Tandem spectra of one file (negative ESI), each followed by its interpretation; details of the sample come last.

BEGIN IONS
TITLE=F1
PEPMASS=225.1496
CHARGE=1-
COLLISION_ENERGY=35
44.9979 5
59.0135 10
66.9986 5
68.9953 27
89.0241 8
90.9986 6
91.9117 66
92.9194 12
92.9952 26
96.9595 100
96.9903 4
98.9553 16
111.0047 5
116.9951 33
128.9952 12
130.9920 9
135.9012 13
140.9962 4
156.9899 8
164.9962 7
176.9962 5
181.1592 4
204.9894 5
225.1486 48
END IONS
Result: The ion is C13H21O3-. This ion alone may not settle the call. Some main peaks are unassigned, so the spectrum may be mixed. The spectrum may be mixed. RT 494 s.

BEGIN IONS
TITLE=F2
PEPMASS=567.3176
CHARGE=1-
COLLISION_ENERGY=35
71.0135 2
72.9927 2
75.0083 21 C2H3O3-
78.9586 5
85.0290 17 C4H5O2-
87.0082 1
95.0134 2
99.0082 2
113.0238 18 C5H5O3-
116.0110 1
116.9281 1
152.9955 4
157.0141 2
168.0423 3
175.0245 1
180.9885 1
224.0686 10 C11H12O5-•
225.0721 4
242.0788 1
281.2478 56 C18H33O2-
282.2511 100
391.2851 7
505.3187 2
506.3247 2
507.3280 20
567.3175 24 C30H47O10- (precursor)
END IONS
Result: Ion C30H47O10-, likely [M-H]- of C30H48O10; structure open. Likely class: Steroids and steroid derivatives. Estimated probability 0.93. The spectrum may be mixed. RT 495 s.
Chance of each structure for C30H48O10 [M-H]-: CC(CCC(=O)O)C1CCC2C3C(O)CC4CC(OC5OC(C(=O)O)C(O)C(O)C5O)CCC4(C)C3CCC12C (0.10); hyodeoxycholate 6-O-(beta-glucuronate), CC(CCC(=O)O)C1CCC2C3CC(OC4OC(C(=O)O)C(O)C(O)C4O)C4CC(O)CCC4(C)C3CCC12C (0.07); deoxycholic acid 3-glucuronide, CC(CCC(=O)O)C1CCC2C3CCC4CC(OC5OC(C(=O)O)C(O)C(O)C5O)CCC4(C)C3CC(O)C12C (0.03); other (0.80)

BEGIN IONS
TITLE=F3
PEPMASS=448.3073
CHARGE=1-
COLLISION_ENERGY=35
74.0243 100 C2H4NO2-
112.9849 2
386.3053 2
448.3060 27 C26H42NO5- (precursor)
END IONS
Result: [M-H]- of C26H43NO5; probably Glycoursodeoxycholic acid, CC(CCC(=O)NCC(=O)O)C1CCC2C3C(O)CC4CC(O)CCC4(C)C3CCC12C or a near isomer. Estimated probability 0.84. RT 497 s.
Chance of each structure for C26H43NO5 [M-H]-: glycodeoxycholic acid, CC(CCC(=O)NCC(=O)O)C1CCC2C3CCC4CC(O)CCC4(C)C3CC(O)C12C (0.30); Glycoursodeoxycholic acid, CC(CCC(=O)NCC(=O)O)C1CCC2C3C(O)CC4CC(O)CCC4(C)C3CCC12C (0.17); Glycohyodeoxycholic acid, CC(CCC(=O)NCC(=O)O)C1CCC2C3CC(O)C4CC(O)CCC4(C)C3CCC12C (0.15); other (0.38)

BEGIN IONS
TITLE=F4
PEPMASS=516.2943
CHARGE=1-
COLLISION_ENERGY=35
74.0243 100 C2H4NO2-
386.3051 3
448.3056 44 C26H42NO5- (loss of CHNaO2)
449.3087 3
516.2924 12 C27H43NNaO7- (precursor)
END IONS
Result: [M-H+HCOONa]- of C26H43NO5; probably Glycoursodeoxycholic acid, CC(CCC(=O)NCC(=O)O)C1CCC2C3C(O)CC4CC(O)CCC4(C)C3CCC12C or a near isomer. This ion alone may not settle the call. Estimated probability 0.76. RT 499 s.

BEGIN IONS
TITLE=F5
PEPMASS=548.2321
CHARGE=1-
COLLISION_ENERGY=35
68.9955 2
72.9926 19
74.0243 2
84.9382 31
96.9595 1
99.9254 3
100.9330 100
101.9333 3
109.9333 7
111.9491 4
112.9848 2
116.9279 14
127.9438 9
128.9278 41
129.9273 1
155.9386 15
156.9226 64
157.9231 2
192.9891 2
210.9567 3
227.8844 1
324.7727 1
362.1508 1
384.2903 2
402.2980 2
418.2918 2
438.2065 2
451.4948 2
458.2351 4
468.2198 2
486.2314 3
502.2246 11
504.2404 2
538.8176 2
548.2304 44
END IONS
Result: Precursor loses CH2O2 to 502.2246. RT 499 s.

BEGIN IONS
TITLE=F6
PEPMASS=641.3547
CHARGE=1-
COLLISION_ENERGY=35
71.0134 10 C3H3O2-
72.9928 4 C2HO3-
73.0290 2 C3H5O2-
75.0082 28 C2H3O3-
85.0289 20 C4H5O2-
87.0082 6 C3H3O3-
89.0240 2 C3H5O3-
99.0083 4 C4H3O3-
113.0238 30 C5H5O3-
115.0031 2 C4H3O4-
116.0108 4
116.9277 3
148.9453 2
175.0243 2 C6H7O6-
188.1698 2
203.2341 2
246.1645 2
300.7682 2
373.0059 2
417.3004 5
435.3107 30
447.3109 8
465.3210 19 C27H45O6- (loss of C6H8O6)
477.3207 3 C28H45O6- (loss of C5H8O6)
579.3511 4 C32H51O9- (loss of CH2O3)
641.3533 100 C33H53O12- (precursor)
END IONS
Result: Ion C33H53O12-, likely [M-H]- of C33H54O12; structure open. Likely class: Steroids and steroid derivatives. Estimated probability 0.80. RT 499 s.

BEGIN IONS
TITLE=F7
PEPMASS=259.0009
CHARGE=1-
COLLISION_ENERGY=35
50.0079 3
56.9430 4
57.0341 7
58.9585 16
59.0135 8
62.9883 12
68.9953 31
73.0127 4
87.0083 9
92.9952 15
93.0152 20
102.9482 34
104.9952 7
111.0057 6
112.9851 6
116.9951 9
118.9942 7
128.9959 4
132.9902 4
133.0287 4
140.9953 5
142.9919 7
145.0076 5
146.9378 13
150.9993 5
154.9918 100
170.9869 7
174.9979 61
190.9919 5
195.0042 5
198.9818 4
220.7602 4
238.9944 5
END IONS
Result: Unknown. RT 501 s.

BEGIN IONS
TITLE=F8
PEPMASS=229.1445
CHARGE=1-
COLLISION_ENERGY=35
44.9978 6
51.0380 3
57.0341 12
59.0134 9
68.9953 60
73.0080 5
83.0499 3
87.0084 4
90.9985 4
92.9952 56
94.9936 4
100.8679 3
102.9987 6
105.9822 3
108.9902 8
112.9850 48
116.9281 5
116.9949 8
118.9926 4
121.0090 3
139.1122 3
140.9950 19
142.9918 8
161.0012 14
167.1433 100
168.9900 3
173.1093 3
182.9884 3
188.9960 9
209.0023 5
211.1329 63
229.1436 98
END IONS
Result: Ion C12H21O4-, likely [M-H]- of C12H22O4; structure open. RT 503 s.

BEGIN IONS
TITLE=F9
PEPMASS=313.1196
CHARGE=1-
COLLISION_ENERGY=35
59.0134 8 C2H3O2-
67.0185 6 C4H3O-
68.9954 6
71.0135 11 C3H3O2-
85.0290 7 C4H5O2-
87.0082 7 C3H3O3-
92.0501 7 C6H6N-
96.0450 10 C5H6NO-
109.0655 6 C7H9O-
116.9954 5
120.0813 6 C8H10N- (loss of C9H7NO4)
122.0606 36 C7H8NO- (loss of C10H9NO3)
124.0398 9 C6H6NO2- (loss of C11H11NO2)
134.0605 41 C8H8NO- (loss of C9H9NO3)
140.9953 7
145.0526 7
146.0607 7 C9H8NO- (loss of C8H9NO3)
147.0683 5
148.0763 24 C9H10NO- (loss of C8H7NO3)
159.0559 12 C9H7N2O- (loss of C8H10O3)
160.0636 8
161.0713 8 C9H9N2O- (loss of C8H8O3)
188.9964 7
213.1027 6 C13H13N2O- (loss of C4H4O3)
226.1229 6 C15H16NO- (loss of C2HNO3)
227.1182 10 C14H15N2O- (loss of C3H2O3)
236.0951 7
239.0820 6 C14H11N2O2- (loss of C3H6O2)
241.0976 18 C14H13N2O2- (loss of C3H4O2)
242.1057 10
251.1181 12 C16H15N2O- (loss of CH2O3)
253.0974 6 C15H13N2O2- (loss of C2H4O2)
254.1056 100 C15H14N2O2-•
269.1289 24 C16H17N2O2- (loss of CO2)
283.1077 6 C16H15N2O3- (loss of CH2O)
313.1190 51 C17H17N2O4- (precursor)
END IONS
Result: Ion C17H17N2O4-, likely [M-H]- of C17H18N2O4; structure open. Estimated probability 0.86. RT 505 s.
Chance of each structure for C17H18N2O4 [M-H]-: C=CC1=C(C)C(=O)NC1=Cc1[nH]c(C=O)c(CCC(=O)O)c1C (0.11); C=CC1=C(C)C(=Cc2[nH]c(C=O)c(CCC(=O)O)c2C)NC1=O (0.09); other (0.80)

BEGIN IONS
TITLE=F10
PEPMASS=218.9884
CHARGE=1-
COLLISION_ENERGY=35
44.9978 5 CHO2- (loss of C5F6)
53.9068 2
59.0135 3
66.9985 4 C4F- (loss of C2HF5O2)
68.9954 5 CF3- (loss of C5HF3O2)
86.9884 3
89.0240 6
92.9952 100 C3F3- (loss of C3HF3O2)
96.9902 3
99.9253 4
104.9951 22 C4F3- (loss of C2HF3O2)
108.9901 14 C3F3O- (loss of C3HF3O)
111.0048 4
125.9296 2
129.1272 2
132.9900 29 C5F3O- (loss of CHF3O)
142.9918 33 C4F5- (loss of C2HFO2)
154.9468 3
154.9918 7 C5F5- (loss of CHFO2)
170.9867 29
178.8259 2
178.9920 8
198.9815 4
198.9989 3
218.9865 5 C6HF6O2- (precursor)
END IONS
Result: Ion formula probably C6HF6O2-. Estimated probability 0.83. RT 505 s.

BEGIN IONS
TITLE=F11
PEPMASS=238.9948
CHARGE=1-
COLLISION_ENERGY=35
44.9978 5 CHO2- (loss of C5HF7)
57.0343 2
68.9953 7 CF3- (loss of C5H2F4O2)
69.0007 3
70.9935 5 C3FO- (loss of C3H2F6O)
73.8823 3
75.0047 4
92.9952 100 C3F3- (loss of C3H2F4O2)
96.9595 13
102.9563 4
104.9951 24 C4F3- (loss of C2H2F4O2)
106.1219 3
108.9900 38 C3F3O- (loss of C3H2F4O)
114.9804 2
116.9952 3
128.9952 5
130.9923 4
131.8249 3
132.9900 44
140.9960 6 C4HF4O- (loss of C2HF3O)
142.9918 36 C4F5- (loss of C2H2F2O2)
154.9917 19 C5F5- (loss of CH2F2O2)
170.9866 30 C5F5O- (loss of CH2F2O)
178.9922 6 C4HF6O- (loss of C2HFO)
195.1021 3
198.9816 8
198.9992 3
218.9874 8 C6HF6O2- (loss of HF)
END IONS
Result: Ion formula probably C6H2F7O2-. Estimated probability 0.88. RT 506 s.

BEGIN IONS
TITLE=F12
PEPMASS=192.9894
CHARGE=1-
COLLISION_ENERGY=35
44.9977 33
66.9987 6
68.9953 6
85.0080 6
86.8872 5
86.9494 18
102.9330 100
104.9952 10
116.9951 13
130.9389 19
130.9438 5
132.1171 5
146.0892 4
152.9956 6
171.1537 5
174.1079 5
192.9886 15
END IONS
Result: Ion formula probably C5F7-. This ion alone may not settle the call. Some main peaks are unassigned, so the spectrum may be mixed. RT 506 s.

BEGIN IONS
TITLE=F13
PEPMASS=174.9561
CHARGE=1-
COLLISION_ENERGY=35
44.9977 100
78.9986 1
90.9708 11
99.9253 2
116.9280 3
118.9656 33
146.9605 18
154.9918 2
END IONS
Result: Reads as inorganic or metal-containing ion. Estimated probability 0.80. RT 507 s.

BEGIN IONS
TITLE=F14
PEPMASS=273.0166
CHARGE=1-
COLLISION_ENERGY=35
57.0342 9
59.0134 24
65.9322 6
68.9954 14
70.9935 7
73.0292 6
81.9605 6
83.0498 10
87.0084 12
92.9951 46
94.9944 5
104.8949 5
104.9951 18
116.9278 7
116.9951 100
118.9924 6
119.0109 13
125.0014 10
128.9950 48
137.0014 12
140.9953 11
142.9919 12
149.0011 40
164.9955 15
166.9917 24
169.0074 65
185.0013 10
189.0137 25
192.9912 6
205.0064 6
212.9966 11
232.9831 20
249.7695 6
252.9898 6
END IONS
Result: Unassigned. RT 508 s.

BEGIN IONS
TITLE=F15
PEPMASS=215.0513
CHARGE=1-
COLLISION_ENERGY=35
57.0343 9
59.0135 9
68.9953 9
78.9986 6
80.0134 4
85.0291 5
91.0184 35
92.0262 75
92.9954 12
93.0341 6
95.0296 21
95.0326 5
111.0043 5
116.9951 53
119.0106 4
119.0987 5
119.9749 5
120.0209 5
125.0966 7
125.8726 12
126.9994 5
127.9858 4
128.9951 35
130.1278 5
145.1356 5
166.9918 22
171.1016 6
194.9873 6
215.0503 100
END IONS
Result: Ion C13H8FO2-, likely [M-H]- of C13H9FO2; structure open. RT 510 s.

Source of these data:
Organism or sample type: Homo sapiens
MS platform: Thermo Orbitrap Fusion Lumos Tribrid
Run details: time: day 28 after CAR T infusion; material: bone marrow serum; treatment: CD19 CAR T cell therapy; method: reversed-phase negative; clinical group: leukemia, long-term responder to CD19 CAR T therapy; outcome: Long-term responders
Dataset: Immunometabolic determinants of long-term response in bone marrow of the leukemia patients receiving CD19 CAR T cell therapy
